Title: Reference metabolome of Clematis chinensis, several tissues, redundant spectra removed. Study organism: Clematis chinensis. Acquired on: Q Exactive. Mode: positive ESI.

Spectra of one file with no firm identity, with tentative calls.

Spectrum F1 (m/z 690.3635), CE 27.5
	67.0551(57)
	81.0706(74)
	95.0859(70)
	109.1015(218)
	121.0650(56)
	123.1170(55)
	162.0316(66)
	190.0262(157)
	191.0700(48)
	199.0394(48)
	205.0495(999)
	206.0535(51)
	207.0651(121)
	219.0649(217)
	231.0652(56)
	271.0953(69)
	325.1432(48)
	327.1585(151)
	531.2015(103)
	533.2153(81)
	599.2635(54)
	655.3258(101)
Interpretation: Precursor loses H2O + NH3 to 655.3258. Low-mass fragments fit 123.1170 C9H15+, 121.0650 C8H9O+, 109.1015 C8H13+, 95.0859 C7H11+, 81.0706 C6H9+. Candidate ion formulas, none certain: C40H52NO9+ (score 0.30, explains 86%). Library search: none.

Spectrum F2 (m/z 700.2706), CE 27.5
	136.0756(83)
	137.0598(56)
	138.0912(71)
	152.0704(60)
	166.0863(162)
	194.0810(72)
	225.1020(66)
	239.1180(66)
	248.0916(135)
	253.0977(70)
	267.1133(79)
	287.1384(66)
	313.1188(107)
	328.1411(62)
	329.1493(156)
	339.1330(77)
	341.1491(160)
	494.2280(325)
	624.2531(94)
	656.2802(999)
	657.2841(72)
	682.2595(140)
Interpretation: Precursor loses H2O to 682.2595, CO2 to 656.2802. Candidate ion formulas, none certain: C34H42N3O13+ (score 0.26, explains 96%). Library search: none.

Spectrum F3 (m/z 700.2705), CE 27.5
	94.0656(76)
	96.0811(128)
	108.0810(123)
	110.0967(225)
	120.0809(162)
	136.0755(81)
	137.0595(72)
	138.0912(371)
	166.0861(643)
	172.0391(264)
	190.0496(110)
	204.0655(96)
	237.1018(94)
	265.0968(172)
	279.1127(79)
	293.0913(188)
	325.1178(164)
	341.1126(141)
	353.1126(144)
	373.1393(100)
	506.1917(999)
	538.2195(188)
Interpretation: Best ion formula, uncertain: C34H42N3O13+. Estimated probability 0.67.
Annotated peaks: 538.2195: C28H32N3O8+; 506.1917: C27H28N3O7+; 373.1393: C19H21N2O6+; 353.1126: C19H17N2O5+; 341.1126: C18H17N2O5+; 325.1178: C18H17N2O4+; 293.0913: C17H13N2O3+; 279.1127: C17H15N2O2+; 265.0968: C16H13N2O2+; 237.1018: C15H13N2O+; 204.0655: C11H10NO3+; 190.0496: C10H8NO3+; 172.0391: C10H6NO2+; 166.0861: C9H12NO2+; 138.0912: C8H12NO+; 137.0595: C8H9O2+; 136.0755: C8H10NO+; 120.0809: C8H10N+; 110.0967: C7H12N+; 108.0810: C7H10N+; 96.0811: C6H10N+; 94.0656: C6H8N+

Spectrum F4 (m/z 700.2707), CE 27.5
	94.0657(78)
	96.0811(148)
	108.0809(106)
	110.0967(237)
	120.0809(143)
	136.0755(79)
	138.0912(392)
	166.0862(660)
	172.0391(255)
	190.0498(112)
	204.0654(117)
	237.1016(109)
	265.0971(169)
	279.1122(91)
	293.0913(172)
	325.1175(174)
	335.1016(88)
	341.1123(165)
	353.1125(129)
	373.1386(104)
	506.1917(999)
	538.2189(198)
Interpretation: Best ion formula, uncertain: C34H42N3O13+. Estimated probability 0.67.
Annotated peaks: 538.2189: C28H32N3O8+; 506.1917: C27H28N3O7+; 373.1386: C19H21N2O6+; 353.1125: C19H17N2O5+; 341.1123: C18H17N2O5+; 335.1016: C19H15N2O4+; 325.1175: C18H17N2O4+; 293.0913: C17H13N2O3+; 279.1122: C17H15N2O2+; 265.0971: C16H13N2O2+; 237.1016: C15H13N2O+; 204.0654: C11H10NO3+; 190.0498: C10H8NO3+; 172.0391: C10H6NO2+; 166.0862: C9H12NO2+; 138.0912: C8H12NO+; 136.0755: C8H10NO+; 120.0809: C8H10N+; 110.0967: C7H12N+; 108.0809: C7H10N+; 96.0811: C6H10N+; 94.0657: C6H8N+

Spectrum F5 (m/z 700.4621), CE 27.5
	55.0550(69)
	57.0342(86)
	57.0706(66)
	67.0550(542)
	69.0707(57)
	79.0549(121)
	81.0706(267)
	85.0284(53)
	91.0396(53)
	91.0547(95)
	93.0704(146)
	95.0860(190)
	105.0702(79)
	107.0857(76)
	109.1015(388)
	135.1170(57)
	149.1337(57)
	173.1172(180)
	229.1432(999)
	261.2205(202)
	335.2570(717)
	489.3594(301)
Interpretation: Candidate ion formulas, none certain: C37H66NO11+ (score 0.61, explains 97%). The first would be C37H62O11 as [M+NH4]+. Under C37H66NO11+: main product ions: 489.3594 C30H49O5+, 335.2570 C21H35O3+, 261.2205 C18H29O+, 229.1432 C12H21O4+, 173.1172 C9H17O3+, 135.1170 C10H15+, 109.1015 C8H13+, 107.0857 C8H11+, 105.0702 C8H9+, 95.0860 C7H11+, 93.0704 C7H9+, 91.0547 C7H7+, 91.0396 C3H7O3+, 85.0284 C4H5O2+, 81.0706 C6H9+, 79.0549 C6H7+, 69.0707 C5H9+, 67.0550 C5H7+, 57.0706 C4H9+, 57.0342 C3H5O+, 55.0550 C4H7+. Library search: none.

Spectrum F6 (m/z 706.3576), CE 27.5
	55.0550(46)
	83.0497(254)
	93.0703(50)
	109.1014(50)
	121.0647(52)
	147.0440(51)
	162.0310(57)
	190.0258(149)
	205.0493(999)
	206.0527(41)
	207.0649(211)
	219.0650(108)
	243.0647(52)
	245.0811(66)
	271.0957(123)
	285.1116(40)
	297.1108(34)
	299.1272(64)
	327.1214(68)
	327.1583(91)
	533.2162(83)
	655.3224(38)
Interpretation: Low-mass fragments fit 83.0497 C5H7O+. Candidate ion formulas, none certain: C40H52NO10+ (score 0.31, explains 93%). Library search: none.

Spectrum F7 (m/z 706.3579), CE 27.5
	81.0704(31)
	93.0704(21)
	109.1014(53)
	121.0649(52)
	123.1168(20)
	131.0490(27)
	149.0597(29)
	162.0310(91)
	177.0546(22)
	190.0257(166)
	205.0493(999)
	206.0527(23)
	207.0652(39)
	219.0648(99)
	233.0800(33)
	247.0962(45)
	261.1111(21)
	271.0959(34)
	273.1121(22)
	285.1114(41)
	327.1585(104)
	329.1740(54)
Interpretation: Low-mass fragments fit 121.0649 C8H9O+, 109.1014 C8H13+. Candidate ion formulas, none certain: C40H52NO10+ (score 0.36, explains 93%). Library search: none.

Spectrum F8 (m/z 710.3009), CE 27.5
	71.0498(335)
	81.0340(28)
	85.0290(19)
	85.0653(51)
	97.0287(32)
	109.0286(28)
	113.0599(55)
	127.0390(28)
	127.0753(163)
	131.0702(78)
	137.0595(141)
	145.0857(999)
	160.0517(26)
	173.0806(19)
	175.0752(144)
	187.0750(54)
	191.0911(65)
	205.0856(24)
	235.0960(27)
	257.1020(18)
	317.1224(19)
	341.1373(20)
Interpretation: Best ion formula, uncertain: C34H48NO15+. Estimated probability 0.51.
Annotated peaks: 191.0911: C8H15O5+; 187.0750: C12H11O2+; 175.0752: C11H11O2+; 145.0857: C7H13O3+; 137.0595: C8H9O2+; 131.0702: C6H11O3+; 127.0753: C7H11O2+; 113.0599: C6H9O2+; 85.0653: C5H9O+; 71.0498: C4H7O+

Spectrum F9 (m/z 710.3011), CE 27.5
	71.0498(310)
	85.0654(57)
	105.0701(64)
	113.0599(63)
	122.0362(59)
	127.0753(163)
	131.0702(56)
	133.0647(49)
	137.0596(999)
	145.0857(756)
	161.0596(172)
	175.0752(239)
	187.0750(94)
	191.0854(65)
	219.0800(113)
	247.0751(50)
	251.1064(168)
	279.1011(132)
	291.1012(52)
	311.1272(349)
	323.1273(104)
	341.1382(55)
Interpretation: Ion C34H48NO15+, likely [M+NH4]+ of C34H44O15; structure open. Estimated probability 0.78.
Annotated peaks: 341.1382: C20H21O5+; 323.1273: C20H19O4+; 311.1272: C19H19O4+; 291.1012: C19H15O3+; 279.1011: C18H15O3+; 251.1064: C17H15O2+; 247.0751: C17H11O2+; 219.0800: C16H11O+; 191.0854: C15H11+; 187.0750: C12H11O2+; 175.0752: C11H11O2+; 161.0596: C10H9O2+; 145.0857: C7H13O3+; 137.0596: C8H9O2+; 133.0647: C9H9O+; 131.0702: C6H11O3+; 127.0753: C7H11O2+; 113.0599: C6H9O2+; 105.0701: C8H9+; 85.0654: C5H9O+; 71.0498: C4H7O+

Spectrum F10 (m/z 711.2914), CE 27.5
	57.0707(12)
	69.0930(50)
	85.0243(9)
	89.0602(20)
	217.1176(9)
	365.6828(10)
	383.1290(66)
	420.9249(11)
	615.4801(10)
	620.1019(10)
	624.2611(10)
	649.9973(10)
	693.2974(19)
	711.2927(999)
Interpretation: Low-mass fragments fit 89.0602 C4H9O2+, 57.0707 C4H9+. Possible markers: 89.0602 (polyethylene glycol unit). Formula: undetermined. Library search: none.

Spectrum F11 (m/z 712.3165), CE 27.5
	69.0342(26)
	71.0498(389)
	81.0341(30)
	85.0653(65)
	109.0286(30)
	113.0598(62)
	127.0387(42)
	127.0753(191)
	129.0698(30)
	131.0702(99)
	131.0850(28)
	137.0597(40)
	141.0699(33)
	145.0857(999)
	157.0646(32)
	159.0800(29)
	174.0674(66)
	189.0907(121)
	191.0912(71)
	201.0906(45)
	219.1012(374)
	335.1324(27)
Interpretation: Best ion formula, uncertain: C34H50NO15+. Estimated probability 0.57.
Annotated peaks: 219.1012: C13H15O3+; 201.0906: C13H13O2+; 191.0912: C8H15O5+; 189.0907: C12H13O2+; 145.0857: C7H13O3+; 137.0597: C8H9O2+; 131.0702: C6H11O3+; 127.0753: C7H11O2+; 127.0387: C6H7O3+; 113.0598: C6H9O2+; 85.0653: C5H9O+; 71.0498: C4H7O+

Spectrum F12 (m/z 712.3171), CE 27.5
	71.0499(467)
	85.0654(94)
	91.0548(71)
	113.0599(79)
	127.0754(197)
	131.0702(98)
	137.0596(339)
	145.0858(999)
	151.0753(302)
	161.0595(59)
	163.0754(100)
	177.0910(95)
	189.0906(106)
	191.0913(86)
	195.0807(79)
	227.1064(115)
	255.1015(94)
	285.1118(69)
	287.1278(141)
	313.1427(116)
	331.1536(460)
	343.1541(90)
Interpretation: Best ion formula, uncertain: C34H50NO15+. Estimated probability 0.77.
Annotated peaks: 343.1541: C20H23O5+; 331.1536: C19H23O5+; 313.1427: C19H21O4+; 287.1278: C17H19O4+; 285.1118: C17H17O4+; 255.1015: C16H15O3+; 227.1064: C15H15O2+; 195.0807: C14H11O+; 191.0913: C8H15O5+; 189.0906: C12H13O2+; 177.0910: C11H13O2+; 163.0754: C10H11O2+; 161.0595: C10H9O2+; 151.0753: C9H11O2+; 145.0858: C7H13O3+; 137.0596: C8H9O2+; 131.0702: C6H11O3+; 127.0754: C7H11O2+; 113.0599: C6H9O2+; 91.0548: C7H7+; 85.0654: C5H9O+; 71.0499: C4H7O+

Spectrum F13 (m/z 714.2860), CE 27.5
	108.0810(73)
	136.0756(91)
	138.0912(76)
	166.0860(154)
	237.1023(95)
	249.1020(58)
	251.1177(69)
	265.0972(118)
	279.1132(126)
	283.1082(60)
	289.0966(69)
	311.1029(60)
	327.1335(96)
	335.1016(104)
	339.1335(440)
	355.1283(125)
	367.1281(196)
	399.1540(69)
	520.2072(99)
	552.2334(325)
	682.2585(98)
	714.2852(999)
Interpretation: Ion C35H44N3O13+, likely [M+H]+ of C35H43N3O13; structure open. Estimated probability 0.78.
Annotated peaks: 714.2852: C35H44N3O13+ (precursor); 682.2585: C34H40N3O12+ loss of CH4O; 552.2334: C29H34N3O8+; 520.2072: C28H30N3O7+; 399.1540: C21H23N2O6+; 367.1281: C20H19N2O5+; 355.1283: C19H19N2O5+; 339.1335: C19H19N2O4+; 335.1016: C19H15N2O4+; 327.1335: C18H19N2O4+; 311.1029: C17H15N2O4+; 289.0966: C18H13N2O2+; 283.1082: C16H15N2O3+; 279.1132: C17H15N2O2+; 265.0972: C16H13N2O2+; 251.1177: C16H15N2O+; 249.1020: C16H13N2O+; 237.1023: C15H13N2O+; 166.0860: C9H12NO2+; 138.0912: C8H12NO+; 136.0756: C8H10NO+; 108.0810: C7H10N+

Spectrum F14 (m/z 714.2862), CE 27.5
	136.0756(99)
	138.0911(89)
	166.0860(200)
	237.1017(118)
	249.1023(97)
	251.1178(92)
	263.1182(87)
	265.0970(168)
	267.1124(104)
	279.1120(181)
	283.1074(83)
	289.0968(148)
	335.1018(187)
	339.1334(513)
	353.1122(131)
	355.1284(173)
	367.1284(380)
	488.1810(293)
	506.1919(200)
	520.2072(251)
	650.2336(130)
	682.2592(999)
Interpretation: Ion C35H44N3O13+, likely [M+H]+ of C35H43N3O13; structure open. Estimated probability 0.81.
Annotated peaks: 682.2592: C34H40N3O12+ loss of CH4O; 650.2336: C33H36N3O11+ loss of C2H8O2; 520.2072: C28H30N3O7+; 506.1919: C27H28N3O7+; 488.1810: C27H26N3O6+; 367.1284: C20H19N2O5+; 355.1284: C19H19N2O5+; 353.1122: C19H17N2O5+; 339.1334: C19H19N2O4+; 335.1018: C19H15N2O4+; 289.0968: C18H13N2O2+; 283.1074: C16H15N2O3+; 279.1120: C17H15N2O2+; 267.1124: C16H15N2O2+; 265.0970: C16H13N2O2+; 263.1182: C17H15N2O+; 251.1178: C16H15N2O+; 249.1023: C16H13N2O+; 237.1017: C15H13N2O+; 166.0860: C9H12NO2+; 138.0911: C8H12NO+; 136.0756: C8H10NO+

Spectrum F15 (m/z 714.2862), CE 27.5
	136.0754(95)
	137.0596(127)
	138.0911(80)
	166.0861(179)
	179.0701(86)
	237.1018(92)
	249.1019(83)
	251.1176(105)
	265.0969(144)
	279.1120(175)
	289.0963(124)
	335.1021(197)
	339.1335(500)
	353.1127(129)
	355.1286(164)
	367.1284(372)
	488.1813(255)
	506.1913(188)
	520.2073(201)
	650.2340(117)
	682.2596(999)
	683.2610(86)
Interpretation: Ion C35H44N3O13+, likely [M+H]+ of C35H43N3O13; structure open. Estimated probability 0.81.
Annotated peaks: 682.2596: C34H40N3O12+ loss of CH4O; 650.2340: C33H36N3O11+ loss of C2H8O2; 520.2073: C28H30N3O7+; 506.1913: C27H28N3O7+; 488.1813: C27H26N3O6+; 367.1284: C20H19N2O5+; 355.1286: C19H19N2O5+; 353.1127: C19H17N2O5+; 339.1335: C19H19N2O4+; 335.1021: C19H15N2O4+; 289.0963: C18H13N2O2+; 279.1120: C17H15N2O2+; 265.0969: C16H13N2O2+; 251.1176: C16H15N2O+; 249.1019: C16H13N2O+; 237.1018: C15H13N2O+; 179.0701: C10H11O3+; 166.0861: C9H12NO2+; 138.0911: C8H12NO+; 137.0596: C8H9O2+; 136.0754: C8H10NO+

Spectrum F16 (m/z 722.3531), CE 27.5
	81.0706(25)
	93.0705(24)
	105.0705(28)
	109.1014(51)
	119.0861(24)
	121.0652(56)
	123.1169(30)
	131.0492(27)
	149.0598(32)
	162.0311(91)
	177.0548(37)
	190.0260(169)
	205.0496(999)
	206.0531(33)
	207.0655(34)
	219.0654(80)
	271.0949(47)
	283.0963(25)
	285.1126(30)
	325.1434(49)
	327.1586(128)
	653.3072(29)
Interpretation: Low-mass fragments fit 121.0652 C8H9O+, 109.1014 C8H13+. Formula: undetermined. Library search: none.

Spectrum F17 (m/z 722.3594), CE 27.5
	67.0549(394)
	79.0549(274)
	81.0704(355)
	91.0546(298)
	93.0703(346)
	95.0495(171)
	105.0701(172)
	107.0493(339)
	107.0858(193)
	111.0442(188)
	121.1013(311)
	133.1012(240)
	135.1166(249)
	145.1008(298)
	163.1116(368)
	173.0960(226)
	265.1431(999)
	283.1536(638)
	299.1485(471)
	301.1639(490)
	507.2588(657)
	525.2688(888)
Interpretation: Candidate ion formulas, none certain: C33H56NO16+ (score 0.74, explains 93%). The first would be C33H52O16 as [M+NH4]+. Under C33H56NO16+: main product ions: 525.2688 C27H41O10+, 301.1639 C15H25O6+, 299.1485 C15H23O6+, 283.1536 C15H23O5+, 265.1431 C15H21O4+, 173.0960 C12H13O+, 163.1116 C11H15O+, 145.1008 C11H13+, 135.1166 C10H15+, 133.1012 C10H13+, 121.1013 C9H13+, 111.0442 C6H7O2+, 107.0858 C8H11+, 107.0493 C7H7O+, 105.0701 C8H9+, 95.0495 C6H7O+, 93.0703 C7H9+, 91.0546 C7H7+, 81.0704 C6H9+, 79.0549 C6H7+, 67.0549 C5H7+. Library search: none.

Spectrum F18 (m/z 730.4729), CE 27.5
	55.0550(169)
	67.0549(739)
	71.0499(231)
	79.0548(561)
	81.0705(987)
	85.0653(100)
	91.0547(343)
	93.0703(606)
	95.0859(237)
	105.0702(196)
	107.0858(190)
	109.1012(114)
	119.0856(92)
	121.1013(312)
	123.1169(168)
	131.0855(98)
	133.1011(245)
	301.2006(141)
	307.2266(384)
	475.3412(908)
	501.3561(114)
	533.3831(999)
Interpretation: Ion C38H68NO12+, likely [M+NH4]+ of C38H64O12; structure open. Estimated probability 0.72.
Annotated peaks: 533.3831: C32H53O6+; 475.3412: C29H47O5+; 307.2266: C19H31O3+; 301.2006: C16H29O5+; 133.1011: C10H13+; 131.0855: C10H11+; 123.1169: C9H15+; 121.1013: C9H13+; 119.0856: C9H11+; 109.1012: C8H13+; 107.0858: C8H11+; 105.0702: C8H9+; 95.0859: C7H11+; 93.0703: C7H9+; 91.0547: C7H7+; 85.0653: C5H9O+; 81.0705: C6H9+; 79.0548: C6H7+; 71.0499: C4H7O+; 67.0549: C5H7+; 55.0550: C4H7+

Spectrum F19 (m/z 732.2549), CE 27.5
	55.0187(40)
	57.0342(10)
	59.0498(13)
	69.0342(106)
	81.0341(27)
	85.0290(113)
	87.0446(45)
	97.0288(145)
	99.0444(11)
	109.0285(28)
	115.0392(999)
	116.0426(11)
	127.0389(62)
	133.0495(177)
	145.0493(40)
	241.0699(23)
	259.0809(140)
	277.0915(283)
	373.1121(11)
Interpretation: Ion C28H46NO21+, likely [M+NH4]+ of C28H42O21; structure open. Estimated probability 0.90.
Annotated peaks: 277.0915: C11H17O8+; 259.0809: C11H15O7+; 145.0493: C6H9O4+; 133.0495: C5H9O4+; 127.0389: C6H7O3+; 115.0392: C5H7O3+; 97.0288: C5H5O2+; 87.0446: C4H7O2+; 85.0290: C4H5O2+; 69.0342: C4H5O+; 55.0187: C3H3O+

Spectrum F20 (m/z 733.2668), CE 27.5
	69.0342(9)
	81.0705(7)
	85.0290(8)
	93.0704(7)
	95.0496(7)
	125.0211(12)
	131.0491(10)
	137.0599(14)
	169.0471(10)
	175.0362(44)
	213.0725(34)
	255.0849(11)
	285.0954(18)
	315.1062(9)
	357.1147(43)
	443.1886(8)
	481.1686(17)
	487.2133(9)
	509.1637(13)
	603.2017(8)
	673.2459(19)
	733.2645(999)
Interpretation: Precursor loses C2H4O2 to 673.2459. Low-mass fragments fit 95.0496 C6H7O+, 93.0704 C7H9+, 85.0290 C4H5O2+, 81.0705 C6H9+, 69.0342 C4H5O+. Formula: undetermined. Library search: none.

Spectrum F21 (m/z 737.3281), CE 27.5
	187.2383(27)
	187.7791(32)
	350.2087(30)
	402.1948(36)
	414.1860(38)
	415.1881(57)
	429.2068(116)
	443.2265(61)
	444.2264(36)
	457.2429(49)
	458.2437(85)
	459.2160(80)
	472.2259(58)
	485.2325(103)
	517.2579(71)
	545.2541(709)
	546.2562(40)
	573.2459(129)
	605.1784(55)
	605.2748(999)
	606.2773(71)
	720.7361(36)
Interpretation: Candidate ion formulas, none certain: C39H49N2O12+ (score 0.14, explains 90%). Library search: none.

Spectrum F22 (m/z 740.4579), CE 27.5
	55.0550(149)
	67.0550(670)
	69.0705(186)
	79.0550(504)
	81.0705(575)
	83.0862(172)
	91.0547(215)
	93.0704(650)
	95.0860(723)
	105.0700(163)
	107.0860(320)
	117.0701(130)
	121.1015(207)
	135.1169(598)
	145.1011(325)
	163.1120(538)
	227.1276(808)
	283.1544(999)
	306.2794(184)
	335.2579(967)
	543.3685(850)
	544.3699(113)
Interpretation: Best ion formula, uncertain: C39H66NO12+. Estimated probability 0.64.
Annotated peaks: 543.3685: C33H51O6+; 335.2579: C21H35O3+; 306.2794: C20H36NO+; 283.1544: C15H23O5+; 227.1276: C12H19O4+; 163.1120: C11H15O+; 145.1011: C11H13+; 135.1169: C10H15+; 121.1015: C9H13+; 117.0701: C9H9+; 107.0860: C8H11+; 105.0700: C8H9+; 95.0860: C7H11+; 93.0704: C7H9+; 91.0547: C7H7+; 83.0862: C6H11+; 81.0705: C6H9+; 79.0550: C6H7+; 69.0705: C5H9+; 67.0550: C5H7+; 55.0550: C4H7+
